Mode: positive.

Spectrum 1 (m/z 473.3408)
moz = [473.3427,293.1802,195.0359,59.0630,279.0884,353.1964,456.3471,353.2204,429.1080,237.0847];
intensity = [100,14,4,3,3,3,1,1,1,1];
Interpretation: Ion formula probably C24H50NaO7+. Another ion of the same compound would help confirm this. Observed at 102 s.

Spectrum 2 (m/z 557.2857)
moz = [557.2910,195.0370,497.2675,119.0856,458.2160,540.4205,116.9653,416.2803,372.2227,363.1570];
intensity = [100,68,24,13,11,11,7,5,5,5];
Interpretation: Losses from the precursor: C2H4O2 to 497.2675. Low-mass fragments fit 119.0856 C9H11+. No formula scored well. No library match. Observed at 111 s.

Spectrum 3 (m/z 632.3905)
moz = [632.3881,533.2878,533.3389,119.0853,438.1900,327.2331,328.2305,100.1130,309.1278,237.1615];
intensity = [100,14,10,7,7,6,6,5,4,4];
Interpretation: Low-mass fragments fit 119.0853 C9H11+, 100.1130 C6H14N+. No formula scored well. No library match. Observed at 111 s.

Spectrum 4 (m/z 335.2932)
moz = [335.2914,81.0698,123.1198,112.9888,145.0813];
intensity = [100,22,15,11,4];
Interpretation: Likely formula C22H38O2 ([M+H]+, ion C22H39O2+). Observed at 130 s.

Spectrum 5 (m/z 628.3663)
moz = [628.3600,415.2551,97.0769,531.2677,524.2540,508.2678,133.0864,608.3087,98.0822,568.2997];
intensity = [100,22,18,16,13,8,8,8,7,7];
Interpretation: Low-mass fragments fit 97.0769 C5H9N2+. No formula scored well. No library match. Observed at 131 s.

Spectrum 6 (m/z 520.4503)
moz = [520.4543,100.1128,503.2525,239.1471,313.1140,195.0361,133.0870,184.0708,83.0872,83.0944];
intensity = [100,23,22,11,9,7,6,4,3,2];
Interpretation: Low-mass fragments fit 133.0870 C6H13O3+, 100.1128 C6H14N+. No formula scored well. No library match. Observed at 133 s.

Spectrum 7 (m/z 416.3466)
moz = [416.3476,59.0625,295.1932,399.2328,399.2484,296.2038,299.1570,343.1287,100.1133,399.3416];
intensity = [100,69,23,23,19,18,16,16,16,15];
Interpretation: Low-mass fragments fit 100.1133 C6H14N+. No formula scored well. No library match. Observed at 146 s.

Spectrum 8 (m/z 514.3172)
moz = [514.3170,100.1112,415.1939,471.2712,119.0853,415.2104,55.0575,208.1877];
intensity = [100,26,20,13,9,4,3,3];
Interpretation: Low-mass fragments fit 119.0853 C9H11+, 100.1112 C6H14N+. No formula scored well. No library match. Observed at 149 s.

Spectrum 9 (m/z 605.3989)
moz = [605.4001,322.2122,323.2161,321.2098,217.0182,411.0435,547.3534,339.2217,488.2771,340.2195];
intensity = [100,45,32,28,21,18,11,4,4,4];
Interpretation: Ion formula probably C30H62KO9+. Another ion of the same compound would help confirm this. Confidence 0.74. Observed at 150 s.
Peak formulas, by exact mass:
  322.2122 C19H30O4+•
  323.2161 C21H32K+
  605.4001 precursor

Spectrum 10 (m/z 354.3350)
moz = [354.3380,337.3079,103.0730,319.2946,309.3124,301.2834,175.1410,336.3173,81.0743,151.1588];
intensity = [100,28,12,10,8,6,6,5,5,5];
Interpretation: Ion formula C22H44NO2+; adduct and structure open. Observed at 153 s.

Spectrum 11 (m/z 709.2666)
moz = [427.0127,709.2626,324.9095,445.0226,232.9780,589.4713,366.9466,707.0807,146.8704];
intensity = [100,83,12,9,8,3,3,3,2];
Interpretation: Ranked ion formulas (unconfirmed): C27H50O19P+, score 0.14. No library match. Observed at 154 s.

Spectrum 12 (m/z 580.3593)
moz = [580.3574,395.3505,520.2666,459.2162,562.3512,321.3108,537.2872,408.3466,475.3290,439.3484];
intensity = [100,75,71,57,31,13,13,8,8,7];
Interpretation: Tentatively the lipid LPS 22:1 (C28H54NO9P, [M+H]+). Observed at 158 s.

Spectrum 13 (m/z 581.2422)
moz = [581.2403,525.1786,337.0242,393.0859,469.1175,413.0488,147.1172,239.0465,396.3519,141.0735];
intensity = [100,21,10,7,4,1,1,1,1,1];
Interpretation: Ranked ion formulas (unconfirmed): C25H41O15+, score 0.56. If right, neutral C25H40O15, [M+H]+. If C25H41O15+: peaks explained: 525.1786 C21H33O15+, 469.1175 C17H25O15+, 393.0859 C11H21O15+, 337.0242 C7H13O15+, 147.1172 C11H15+. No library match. Observed at 164 s.

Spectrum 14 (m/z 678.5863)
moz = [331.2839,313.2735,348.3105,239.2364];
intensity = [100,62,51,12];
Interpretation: Ranked ion formulas (unconfirmed): C38H80NO8+, score 0.38. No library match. Observed at 172 s.

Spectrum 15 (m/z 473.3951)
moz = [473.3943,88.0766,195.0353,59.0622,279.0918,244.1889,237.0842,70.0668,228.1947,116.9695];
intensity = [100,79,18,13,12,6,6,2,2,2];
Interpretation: Low-mass fragments fit 88.0766 C4H10NO+. Ranked ion formulas (unconfirmed): C26H53N2O5+, score 0.08. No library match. Observed at 190 s.

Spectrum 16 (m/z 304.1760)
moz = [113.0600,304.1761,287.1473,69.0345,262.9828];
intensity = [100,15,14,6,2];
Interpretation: [M+NH4]+ of C14H22O6; a weak lead is C=C(C)C(=O)OCCOCCOCCOC(=O)C(=C)C or something close to it. Class: Carboxylic acids and derivatives. Confidence 0.52. Observed at 191 s.
Candidates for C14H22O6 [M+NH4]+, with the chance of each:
  C=C(C)C(=O)OCCOCCOCCOC(=O)C(=C)C (47%)
  other (53%)
Peak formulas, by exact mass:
  69.0345 C4H5O+
  113.0600 C6H9O2+
  287.1473 C14H23O6+
  304.1761 precursor

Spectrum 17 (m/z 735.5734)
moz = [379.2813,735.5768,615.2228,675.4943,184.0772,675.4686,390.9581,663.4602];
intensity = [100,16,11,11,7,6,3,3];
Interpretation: Probably MG 18:1, C21H40O4, as [2M+Na]+. Another ion of the same compound would help confirm this. Confidence 0.82. Observed at 193 s.
Peak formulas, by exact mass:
  379.2813 C21H40NaO4+
  735.5768 precursor

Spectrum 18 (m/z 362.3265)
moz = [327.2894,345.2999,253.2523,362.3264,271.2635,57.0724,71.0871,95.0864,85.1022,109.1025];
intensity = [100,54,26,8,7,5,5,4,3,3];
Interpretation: Probably MG 17:0, C20H40O4, as [M+NH4]+. Confidence 0.83. Observed at 194 s.
Peak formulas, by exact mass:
  253.2523 C17H33O+
  271.2635 C17H35O2+
  327.2894 C20H39O3+
  345.2999 C20H41O4+
  362.3264 precursor

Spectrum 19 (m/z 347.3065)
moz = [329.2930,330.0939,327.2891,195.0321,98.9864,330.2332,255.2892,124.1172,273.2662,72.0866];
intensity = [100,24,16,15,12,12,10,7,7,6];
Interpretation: Ion formula probably C20H44O2P+. Observed at 197 s.

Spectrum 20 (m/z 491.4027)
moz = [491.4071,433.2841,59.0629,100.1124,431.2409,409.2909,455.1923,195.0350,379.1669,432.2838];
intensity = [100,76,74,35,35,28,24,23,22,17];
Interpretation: Ion formula C26H55N2O6+; adduct and structure open. Another ion of the same compound would help confirm this. Observed at 210 s.

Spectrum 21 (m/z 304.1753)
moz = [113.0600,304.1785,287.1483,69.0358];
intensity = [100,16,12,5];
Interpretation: [M+NH4]+ of C14H22O6; a weak lead is C=C(C)C(=O)OCCOCCOCCOC(=O)C(=C)C or something close to it. Class: Carboxylic acids and derivatives. Confidence 0.52. Observed at 242 s.
Candidates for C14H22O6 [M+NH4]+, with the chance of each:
  C=C(C)C(=O)OCCOCCOCCOC(=O)C(=C)C (47%)
  other (53%)
Peak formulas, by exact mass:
  113.0600 C6H9O2+
  287.1483 C14H23O6+
  304.1785 precursor

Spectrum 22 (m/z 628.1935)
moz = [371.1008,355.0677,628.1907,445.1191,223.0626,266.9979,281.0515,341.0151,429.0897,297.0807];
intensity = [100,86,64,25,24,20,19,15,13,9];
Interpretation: Ranked ion formulas (unconfirmed): C26H34N3O15+, score 0.10. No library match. Observed at 243 s.

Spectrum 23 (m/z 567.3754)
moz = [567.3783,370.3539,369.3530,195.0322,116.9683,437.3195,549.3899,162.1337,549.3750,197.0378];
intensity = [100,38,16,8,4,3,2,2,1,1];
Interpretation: Likely formula C29H56N2O5S ([M+Na]+, ion C29H56N2NaO5S+). Class: Fatty Acyls. Another ion of the same compound would help confirm this. Confidence 0.84. Observed at 254 s.
Peak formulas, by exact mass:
  195.0322 C6H11O5S+
  567.3783 precursor

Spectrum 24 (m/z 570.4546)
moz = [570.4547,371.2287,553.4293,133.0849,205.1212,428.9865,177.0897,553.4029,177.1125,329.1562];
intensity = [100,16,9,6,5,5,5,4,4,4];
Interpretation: Ion formula probably C29H64NO9+. Observed at 254 s.

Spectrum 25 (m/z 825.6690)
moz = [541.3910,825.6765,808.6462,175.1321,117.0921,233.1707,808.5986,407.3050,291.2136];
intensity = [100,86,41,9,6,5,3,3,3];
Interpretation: Losses from the precursor: NH3 to 808.6462. Low-mass fragments fit 117.0921 C6H13O2+. No formula scored well. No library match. Observed at 262 s.

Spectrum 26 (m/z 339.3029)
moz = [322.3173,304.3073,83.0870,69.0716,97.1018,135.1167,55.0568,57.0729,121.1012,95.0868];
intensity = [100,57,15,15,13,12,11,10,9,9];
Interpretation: Low-mass fragments fit 135.1167 C10H15+, 121.1012 C9H13+, 97.1018 C7H13+, 95.0868 C7H11+. No formula scored well. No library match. Observed at 275 s.

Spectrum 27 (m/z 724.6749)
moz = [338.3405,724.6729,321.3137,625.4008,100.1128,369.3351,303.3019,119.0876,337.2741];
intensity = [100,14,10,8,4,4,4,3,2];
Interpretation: Ion formula probably C45H90NO5+. Confidence 0.66. Observed at 283 s.
Peak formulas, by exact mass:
  321.3137 C22H41O+
  338.3405 C22H44NO+

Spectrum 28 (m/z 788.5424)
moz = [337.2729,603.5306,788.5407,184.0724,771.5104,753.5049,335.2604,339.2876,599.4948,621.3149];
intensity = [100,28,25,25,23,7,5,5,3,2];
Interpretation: Ion formula probably C42H79NO10P+. Class: Glycerophospholipids. This scan alone may not settle the call. Confidence 0.88. Observed at 287 s.
Peak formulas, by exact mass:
  184.0724 C5H15NO4P+
  335.2604 C21H35O3+
  337.2729 C21H37O3+
  339.2876 C21H39O3+
  753.5049 C42H74O9P+
  788.5407 precursor

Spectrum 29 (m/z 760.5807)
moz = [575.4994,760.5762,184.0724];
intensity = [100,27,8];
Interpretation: Ion formula probably C42H83NO8P+. This scan alone may not settle the call. Observed at 315 s.

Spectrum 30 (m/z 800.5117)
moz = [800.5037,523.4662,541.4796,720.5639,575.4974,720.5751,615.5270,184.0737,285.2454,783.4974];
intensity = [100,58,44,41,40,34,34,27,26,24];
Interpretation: Losses from the precursor: SO3 to 720.5639. No formula scored well. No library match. Observed at 315 s.

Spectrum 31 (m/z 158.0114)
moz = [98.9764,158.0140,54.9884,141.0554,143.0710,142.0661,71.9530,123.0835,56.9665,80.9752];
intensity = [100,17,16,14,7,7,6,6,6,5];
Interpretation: Likely inorganic or metal-containing ion. Confidence 0.80. Observed at 318 s.

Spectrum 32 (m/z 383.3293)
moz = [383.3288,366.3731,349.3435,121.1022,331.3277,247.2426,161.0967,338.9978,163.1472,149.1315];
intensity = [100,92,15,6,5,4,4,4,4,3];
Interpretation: Ion formula probably C27H43O+. This spectrum alone may not be enough to confirm it. Observed at 336 s.

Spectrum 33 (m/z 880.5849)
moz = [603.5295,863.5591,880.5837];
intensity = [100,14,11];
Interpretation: Ion formula probably C45H87NO13P+. Class: Glycerophospholipids. Confidence 0.68. Observed at 351 s.

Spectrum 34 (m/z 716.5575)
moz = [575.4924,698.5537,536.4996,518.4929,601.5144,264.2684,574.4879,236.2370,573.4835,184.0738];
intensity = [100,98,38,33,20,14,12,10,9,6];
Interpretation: Probably HexCer 34:1;O3, C40H77NO9, as [M+H]+. This scan alone may not settle the call. Confidence 0.78. Observed at 363 s.
Peak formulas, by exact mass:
  236.2370 C16H30N+
  264.2684 C18H34N+
  518.4929 C34H64NO2+
  536.4996 C38H64O+•
  575.4924 C33H67O7+
  698.5537 C40H76NO8+

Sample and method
Organism or sample type: Mus musculus
Sample: treatment: high-fat diet (54% kcal lard); material: sciatic nerve; genotype: db/+ heterozygote; time: 36 weeks of age; method: QTOF positive mode; strain: BKS (C57BLKS/J)
Dataset: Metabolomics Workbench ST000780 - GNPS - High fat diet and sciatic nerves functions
